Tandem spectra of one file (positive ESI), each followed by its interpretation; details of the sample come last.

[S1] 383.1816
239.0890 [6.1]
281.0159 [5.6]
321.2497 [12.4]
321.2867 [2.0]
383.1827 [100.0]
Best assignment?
Tentative composition C21H28NaO5+. It comes off at 17.9 min.

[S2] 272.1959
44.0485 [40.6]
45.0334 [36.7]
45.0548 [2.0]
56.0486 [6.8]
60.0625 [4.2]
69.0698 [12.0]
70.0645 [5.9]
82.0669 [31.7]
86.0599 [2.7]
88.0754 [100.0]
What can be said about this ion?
Small ions: 88.0754 C4H10NO+, 70.0645 C4H8N+, 69.0698 C5H9+, 45.0334 C2H5O+. It comes off at 17.4 min.

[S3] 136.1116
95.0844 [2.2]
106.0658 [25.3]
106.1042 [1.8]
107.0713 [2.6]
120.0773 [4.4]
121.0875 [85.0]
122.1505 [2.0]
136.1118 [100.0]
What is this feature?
Ion formula C9H14N+; adduct and structure open. This scan alone may not settle the call. (p = 0.98). It comes off at 18.0 min.
Assigned peaks: 136.1118 precursor | 121.0875 C8H11N+• | 106.0658 C7H8N+ (loss of C2H6)

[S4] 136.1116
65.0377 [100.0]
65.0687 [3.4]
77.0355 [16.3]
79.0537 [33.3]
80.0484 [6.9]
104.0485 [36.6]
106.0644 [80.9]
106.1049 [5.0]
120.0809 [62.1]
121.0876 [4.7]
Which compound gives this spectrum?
Ion formula C9H14N+; adduct and structure open. This scan alone may not settle the call. (p = 0.98). It comes off at 17.2 min.
Assigned peaks: 120.0809 C8H10N+ (loss of CH4) | 106.0644 C7H8N+ (loss of C2H6) | 80.0484 C5H6N+ (loss of C4H8) | 79.0537 C6H7+ (loss of C3H7N) | 65.0377 C5H5+ (loss of C4H9N)

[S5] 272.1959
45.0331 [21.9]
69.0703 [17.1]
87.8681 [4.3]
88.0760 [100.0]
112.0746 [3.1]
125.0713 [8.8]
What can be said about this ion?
Tentative composition C13H26N3O3+. This scan alone may not settle the call. (p = 0.70). It comes off at 17.3 min.
Assigned peaks: 125.0713 C6H9N2O+ (loss of C7H17NO2) | 88.0760 C4H10NO+ (loss of C9H16N2O2) | 69.0703 C5H9+ | 45.0331 C2H5O+

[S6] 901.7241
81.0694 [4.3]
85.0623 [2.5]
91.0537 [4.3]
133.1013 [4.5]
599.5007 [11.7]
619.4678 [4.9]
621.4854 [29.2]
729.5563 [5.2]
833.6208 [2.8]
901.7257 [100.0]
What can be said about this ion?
Tentative composition C57H98NaO6+. It comes off at 17.7 min.
Assigned peaks: 901.7257 precursor | 619.4678 C39H64NaO4+ | 133.1013 C10H13+ | 91.0537 C7H7+ | 81.0694 C6H9+

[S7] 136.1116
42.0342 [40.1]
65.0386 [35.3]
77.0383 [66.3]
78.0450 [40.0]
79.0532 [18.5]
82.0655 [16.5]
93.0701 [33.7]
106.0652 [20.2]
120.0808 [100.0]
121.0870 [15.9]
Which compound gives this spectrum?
Ion formula C9H14N+; adduct and structure open. This scan alone may not settle the call. (p = 0.98). It comes off at 17.6 min.
Assigned peaks: 120.0808 C8H10N+ (loss of CH4) | 106.0652 C7H8N+ (loss of C2H6) | 93.0701 C7H9+ (loss of C2H5N) | 82.0655 C5H8N+ (loss of C4H6) | 79.0532 C6H7+ (loss of C3H7N) | 77.0383 C6H5+ (loss of C3H9N) | 65.0386 C5H5+ (loss of C4H9N) | 42.0342 C2H4N+ (loss of C7H10)

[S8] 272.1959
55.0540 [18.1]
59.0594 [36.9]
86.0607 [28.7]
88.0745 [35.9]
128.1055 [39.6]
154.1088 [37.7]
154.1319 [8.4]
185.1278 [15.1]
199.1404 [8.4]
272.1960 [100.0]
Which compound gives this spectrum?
Small ions: 55.0540 C4H7+. It comes off at 17.5 min.

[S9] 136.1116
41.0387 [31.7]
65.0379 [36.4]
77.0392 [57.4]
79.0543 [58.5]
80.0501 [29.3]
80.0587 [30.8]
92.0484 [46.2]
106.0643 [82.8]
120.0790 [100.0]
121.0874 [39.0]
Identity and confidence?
Ion formula C9H14N+; adduct and structure open. This scan alone may not settle the call. (p = 0.98). It comes off at 17.4 min.
Assigned peaks: 121.0874 C8H11N+• | 106.0643 C7H8N+ (loss of C2H6) | 92.0484 C6H6N+ (loss of C3H8) | 80.0501 C5H6N+ (loss of C4H8) | 79.0543 C6H7+ (loss of C3H7N) | 77.0392 C6H5+ (loss of C3H9N) | 65.0379 C5H5+ (loss of C4H9N) | 41.0387 C3H5+ (loss of C6H9N)

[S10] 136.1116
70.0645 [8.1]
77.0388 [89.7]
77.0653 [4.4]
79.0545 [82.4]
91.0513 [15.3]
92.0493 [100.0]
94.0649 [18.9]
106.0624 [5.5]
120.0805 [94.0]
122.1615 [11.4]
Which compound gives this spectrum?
Ion formula C9H14N+; adduct and structure open. This scan alone may not settle the call. (p = 0.98). It comes off at 17.2 min.
Assigned peaks: 120.0805 C8H10N+ (loss of CH4) | 94.0649 C6H8N+ (loss of C3H6) | 92.0493 C6H6N+ (loss of C3H8) | 79.0545 C6H7+ (loss of C3H7N) | 77.0388 C6H5+ (loss of C3H9N) | 70.0645 C4H8N+ (loss of C5H6)

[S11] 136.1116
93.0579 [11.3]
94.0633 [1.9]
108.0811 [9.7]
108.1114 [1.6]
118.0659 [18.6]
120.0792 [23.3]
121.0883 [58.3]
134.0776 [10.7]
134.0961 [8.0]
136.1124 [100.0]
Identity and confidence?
Ion formula C9H14N+; adduct and structure open. Likely class: Pyridines and derivatives. This scan alone may not settle the call. (p = 0.98). It comes off at 17.6 min.
Assigned peaks: 136.1124 precursor | 121.0883 C8H11N+• | 108.0811 C7H10N+ (loss of C2H4) | 93.0579 C6H7N+•

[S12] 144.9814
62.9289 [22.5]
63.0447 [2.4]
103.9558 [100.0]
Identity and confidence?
Tentative composition C2H7ClO3P+. This scan alone may not settle the call. Much of the strong signal is not assigned to this ion. It comes off at 17.2 min.

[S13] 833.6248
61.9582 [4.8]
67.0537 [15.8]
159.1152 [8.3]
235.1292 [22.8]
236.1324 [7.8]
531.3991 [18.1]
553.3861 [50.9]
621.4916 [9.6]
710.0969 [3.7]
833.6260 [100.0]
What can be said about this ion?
Tentative composition C51H86NaO7+. This scan alone may not settle the call. (p = 0.71). It comes off at 17.7 min.
Candidates for C51H86O7 [M+Na]+, with the chance of each: CCC=CCC1C(O)CCC1CC(=O)OCC(COC(=O)CCCCCCCC=CCC=CCCCCC)OC(=O)CCCCCCCC=CCC=CCCCCC: 0.16 | CCC=CCC1C(O)CCC1CC(=O)OC(COC(=O)CCCCCCCC=CCC=CCCCCC)COC(=O)CCCCCCCC=CCC=CCCCCC: 0.06 | something else: 0.78
Assigned peaks: 833.6260 precursor | 531.3991 C31H56NaO5+ | 235.1292 C12H20NaO3+ | 67.0537 C5H7+

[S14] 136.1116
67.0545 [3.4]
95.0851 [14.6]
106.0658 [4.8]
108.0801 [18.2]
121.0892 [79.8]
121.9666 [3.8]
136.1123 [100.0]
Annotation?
Ion formula C9H14N+; adduct and structure open. This scan alone may not settle the call. (p = 0.98). It comes off at 17.4 min.
Assigned peaks: 136.1123 precursor | 121.0892 C8H11N+• | 108.0801 C7H10N+ (loss of C2H4) | 106.0658 C7H8N+ (loss of C2H6) | 95.0851 C7H11+ (loss of C2H3N) | 67.0545 C5H7+ (loss of C4H7N)

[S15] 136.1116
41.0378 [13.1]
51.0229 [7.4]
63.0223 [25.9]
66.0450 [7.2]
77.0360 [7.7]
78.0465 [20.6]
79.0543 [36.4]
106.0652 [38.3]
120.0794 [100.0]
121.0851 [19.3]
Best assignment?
Ion formula C9H14N+; adduct and structure open. (p = 1.00). It comes off at 17.5 min.
Assigned peaks: 106.0652 C7H8N+ (loss of C2H6) | 79.0543 C6H7+ (loss of C3H7N) | 78.0465 C6H6+• | 63.0223 C5H3+ (loss of C4H11N) | 51.0229 C4H3+ (loss of C5H11N) | 41.0378 C3H5+ (loss of C6H9N)

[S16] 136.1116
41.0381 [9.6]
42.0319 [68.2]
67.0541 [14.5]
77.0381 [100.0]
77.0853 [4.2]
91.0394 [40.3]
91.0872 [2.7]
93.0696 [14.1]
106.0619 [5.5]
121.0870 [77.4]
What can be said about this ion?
Ion formula C9H14N+; adduct and structure open. Much of the strong signal is not assigned to this ion. It comes off at 17.2 min.

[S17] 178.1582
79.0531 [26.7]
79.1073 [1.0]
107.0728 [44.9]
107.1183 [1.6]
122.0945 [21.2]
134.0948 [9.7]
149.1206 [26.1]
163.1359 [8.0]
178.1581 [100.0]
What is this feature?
Ion C12H20N+, likely [M+H]+ of C12H19N; structure open. (p = 0.71). It comes off at 17.6 min.
Candidates for C12H19N [M+H]+, with the chance of each: N-tert-butyl-3,5-dimethylaniline, Cc1cc(C)cc(NC(C)(C)C)c1: 0.22 | something else: 0.78
Assigned peaks: 178.1581 precursor | 163.1359 C11H17N+• | 107.0728 C7H9N+• | 79.0531 C6H7+ (loss of C6H13N)

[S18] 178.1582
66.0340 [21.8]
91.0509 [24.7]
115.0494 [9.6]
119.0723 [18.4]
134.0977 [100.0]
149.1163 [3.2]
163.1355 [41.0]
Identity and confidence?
Ion formula C12H20N+; adduct and structure open. This scan alone may not settle the call. It comes off at 17.6 min.

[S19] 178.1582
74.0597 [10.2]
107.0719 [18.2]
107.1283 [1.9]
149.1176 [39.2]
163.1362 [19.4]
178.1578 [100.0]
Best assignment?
Tentative composition C12H20N+. This scan alone may not settle the call. It comes off at 17.4 min.

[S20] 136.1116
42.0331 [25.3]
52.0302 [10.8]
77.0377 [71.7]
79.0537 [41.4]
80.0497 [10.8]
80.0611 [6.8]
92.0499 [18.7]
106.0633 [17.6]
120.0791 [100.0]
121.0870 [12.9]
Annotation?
Ion formula C9H14N+; adduct and structure open. (p = 1.00). It comes off at 17.6 min.
Assigned peaks: 92.0499 C6H6N+ (loss of C3H8) | 80.0497 C5H6N+ (loss of C4H8) | 79.0537 C6H7+ (loss of C3H7N) | 77.0377 C6H5+ (loss of C3H9N) | 42.0331 C2H4N+ (loss of C7H10)

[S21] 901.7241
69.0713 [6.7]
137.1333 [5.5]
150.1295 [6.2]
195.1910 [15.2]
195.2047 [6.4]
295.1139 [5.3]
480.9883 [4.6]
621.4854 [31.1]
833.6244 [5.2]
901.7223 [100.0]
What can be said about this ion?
Tentative composition C57H98NaO6+. It comes off at 17.8 min.

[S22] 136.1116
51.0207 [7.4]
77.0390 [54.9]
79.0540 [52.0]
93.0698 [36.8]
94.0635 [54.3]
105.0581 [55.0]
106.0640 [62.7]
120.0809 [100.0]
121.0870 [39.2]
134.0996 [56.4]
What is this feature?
Ion formula C9H14N+; adduct and structure open. This scan alone may not settle the call. (p = 0.97). It comes off at 17.8 min.
Assigned peaks: 120.0809 C8H10N+ (loss of CH4) | 106.0640 C7H8N+ (loss of C2H6) | 93.0698 C7H9+ (loss of C2H5N) | 79.0540 C6H7+ (loss of C3H7N) | 77.0390 C6H5+ (loss of C3H9N)

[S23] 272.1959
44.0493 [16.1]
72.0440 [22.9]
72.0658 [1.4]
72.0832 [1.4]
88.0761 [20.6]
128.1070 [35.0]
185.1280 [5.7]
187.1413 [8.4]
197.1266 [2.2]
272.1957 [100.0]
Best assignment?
Ranked ion formulas (unconfirmed): C13H26N3O3+ 0.71. If right, neutral C13H25N3O3, [M+H]+. Under C13H26N3O3+: fragments: 185.1280 C9H17N2O2+, 128.1070 C7H14NO+, 88.0761 C4H10NO+, 72.0440 C3H6NO+, 44.0493 C2H6N+. It comes off at 17.4 min.

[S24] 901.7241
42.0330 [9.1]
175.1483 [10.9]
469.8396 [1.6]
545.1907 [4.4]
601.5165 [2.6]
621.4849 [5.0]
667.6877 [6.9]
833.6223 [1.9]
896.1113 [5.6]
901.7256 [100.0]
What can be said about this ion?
Tentative composition C57H98NaO6+. This scan alone may not settle the call. It comes off at 17.8 min.

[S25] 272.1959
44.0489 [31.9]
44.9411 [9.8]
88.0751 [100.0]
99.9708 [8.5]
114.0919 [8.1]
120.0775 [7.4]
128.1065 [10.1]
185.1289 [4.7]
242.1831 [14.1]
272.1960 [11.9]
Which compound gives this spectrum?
Ion C13H26N3O3+, likely [M+H]+ of C13H25N3O3; structure open. This scan alone may not settle the call. (p = 0.73). It comes off at 17.1 min.
Assigned peaks: 272.1960 precursor | 185.1289 C9H17N2O2+ (loss of C4H9NO) | 128.1065 C7H14NO+ (loss of C6H12N2O2) | 114.0919 C6H12NO+ (loss of C7H14N2O2) | 88.0751 C4H10NO+ (loss of C9H16N2O2) | 44.0489 C2H6N+

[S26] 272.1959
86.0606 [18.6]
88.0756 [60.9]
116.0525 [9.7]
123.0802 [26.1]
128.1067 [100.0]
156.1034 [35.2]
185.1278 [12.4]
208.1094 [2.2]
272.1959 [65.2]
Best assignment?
Small ions: 128.1067 C7H14NO+, 123.0802 C8H11O+, 88.0756 C4H10NO+. It comes off at 17.5 min.

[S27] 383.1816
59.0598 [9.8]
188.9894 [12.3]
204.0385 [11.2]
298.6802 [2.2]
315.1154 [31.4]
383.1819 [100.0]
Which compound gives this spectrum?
Tentative composition C21H28NaO5+. This scan alone may not settle the call. It comes off at 17.9 min.

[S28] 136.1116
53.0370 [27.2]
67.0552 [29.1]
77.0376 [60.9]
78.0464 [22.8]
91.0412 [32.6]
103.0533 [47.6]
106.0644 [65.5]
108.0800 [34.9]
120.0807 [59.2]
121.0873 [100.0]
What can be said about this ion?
Ion formula C9H14N+; adduct and structure open. (p = 1.00). It comes off at 17.3 min.
Assigned peaks: 120.0807 C8H10N+ (loss of CH4) | 108.0800 C7H10N+ (loss of C2H4) | 106.0644 C7H8N+ (loss of C2H6) | 78.0464 C6H6+• | 77.0376 C6H5+ (loss of C3H9N)

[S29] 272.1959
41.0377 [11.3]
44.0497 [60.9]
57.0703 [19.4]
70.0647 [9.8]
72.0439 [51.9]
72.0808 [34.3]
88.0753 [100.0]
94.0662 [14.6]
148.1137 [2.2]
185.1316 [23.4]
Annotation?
Ranked ion formulas (unconfirmed): C13H26N3O3+ 0.75. If right, neutral C13H25N3O3, [M+H]+. Under C13H26N3O3+: peaks explained: 88.0753 C4H10NO+, 72.0808 C4H10N+, 72.0439 C3H6NO+, 70.0647 C4H8N+, 57.0703 C4H9+, 44.0497 C2H6N+, 41.0377 C3H5+. It comes off at 17.5 min.

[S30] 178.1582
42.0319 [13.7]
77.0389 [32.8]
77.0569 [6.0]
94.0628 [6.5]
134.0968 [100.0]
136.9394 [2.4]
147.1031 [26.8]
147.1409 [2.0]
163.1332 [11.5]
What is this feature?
Ion C12H20N+, likely [M+H]+ of C12H19N; structure open. This scan alone may not settle the call. (p = 0.83). It comes off at 17.2 min.
Assigned peaks: 134.0968 C9H12N+ (loss of C3H8) | 77.0389 C6H5+ (loss of C6H15N)

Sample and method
Organism or sample type: Aspergillus section Flavi
MS platform: Agilent Quadrupole Time-of-Flight LC/MS
Material: agar culture plugs
Time: 7 days
Extract: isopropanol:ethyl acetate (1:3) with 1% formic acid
Medium: Czapek yeast agar (CYA)
Data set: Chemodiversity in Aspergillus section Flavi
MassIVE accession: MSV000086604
